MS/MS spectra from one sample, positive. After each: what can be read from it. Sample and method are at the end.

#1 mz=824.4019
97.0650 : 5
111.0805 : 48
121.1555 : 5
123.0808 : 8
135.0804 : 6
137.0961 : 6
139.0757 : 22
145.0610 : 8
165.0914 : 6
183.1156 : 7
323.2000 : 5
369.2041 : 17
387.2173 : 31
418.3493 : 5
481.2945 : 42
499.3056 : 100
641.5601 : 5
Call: Ion formula probably C40H62N3O13S+. Confidence 0.52. Observed at 3.2 min.
Peak formulas, by exact mass: 97.0650 C6H9O+ | 111.0805 C7H11O+ | 123.0808 C8H11O+ | 135.0804 C9H11O+ | 137.0961 C9H13O+ | 139.0757 C8H11O2+ | 145.0610 C5H9N2O3+ | 165.0914 C10H13O2+ | 369.2041 C15H33N2O6S+ | 418.3493 C27H48NS+

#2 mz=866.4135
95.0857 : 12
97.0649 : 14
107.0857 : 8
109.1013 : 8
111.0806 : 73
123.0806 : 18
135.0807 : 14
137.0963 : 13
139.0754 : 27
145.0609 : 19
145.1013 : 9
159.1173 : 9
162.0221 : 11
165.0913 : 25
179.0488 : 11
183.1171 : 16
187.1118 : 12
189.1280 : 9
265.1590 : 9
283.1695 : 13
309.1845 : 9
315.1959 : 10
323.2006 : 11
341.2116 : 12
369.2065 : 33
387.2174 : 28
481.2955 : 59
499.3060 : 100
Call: Ion formula probably C42H64N3O14S+. Confidence 0.61. Observed at 3.4 min.
Chance of each structure for C42H63N3O14S [M+H]+: CC(=O)OC(C)(C)C(CC(=O)C(C)(O)C1C(O)CC2(C)C3CC=C4C(CC(O)C(=O)C4(C)C)C3(C)C(=O)CC12C)SCC(NC(=O)CCC(N)C(=O)O)C(=O)NCC(=O)O (in silico) 15% | not listed 85%
Peak formulas, by exact mass: 95.0857 C7H11+ | 97.0649 C6H9O+ | 107.0857 C8H11+ | 109.1013 C8H13+ | 111.0806 C7H11O+ | 123.0806 C8H11O+ | 135.0807 C9H11O+ | 137.0963 C9H13O+ | 139.0754 C8H11O2+ | 145.0609 C5H9N2O3+ | 145.1013 C11H13+ | 159.1173 C12H15+ | 162.0221 C5H8NO3S+ | 165.0913 C10H13O2+ | 183.1171 C14H15+ | 187.1118 C13H15O+ | 189.1280 C13H17O+ | 315.1959 C20H27O3+

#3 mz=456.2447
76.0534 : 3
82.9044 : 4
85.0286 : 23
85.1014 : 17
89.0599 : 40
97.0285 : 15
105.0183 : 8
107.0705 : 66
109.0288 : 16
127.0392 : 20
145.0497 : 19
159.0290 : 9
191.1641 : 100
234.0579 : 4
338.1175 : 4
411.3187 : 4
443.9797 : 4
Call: Ion formula probably C19H38NO11+. Confidence 0.74. Observed at 3.4 min.
Chance of each structure for C19H34O11 [M+NH4]+: OCC1OC(OC2C(CO)OC(OCC3CCCCC3)C(O)C2O)C(O)C(O)C1O 29% | not listed 71%
Peak formulas, by exact mass: 85.0286 C4H5O2+ | 85.1014 C6H13+ | 89.0599 C4H9O2+ | 97.0285 C5H5O2+ | 105.0183 C3H5O4+ | 107.0705 C4H11O3+ | 109.0288 C6H5O2+ | 127.0392 C6H7O3+ | 145.0497 C6H9O4+ | 159.0290 C6H7O5+ | 191.1641 C10H23O3+

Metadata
Sample origin: Cucumis melo
Acquired on: Q Exactive
Preparation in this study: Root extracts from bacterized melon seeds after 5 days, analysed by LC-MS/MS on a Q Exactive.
Material: seed root
Treatment: uninoculated control
Setting: root position: extremo
Time: 5 days
Title: Bacterized roots 3
Repository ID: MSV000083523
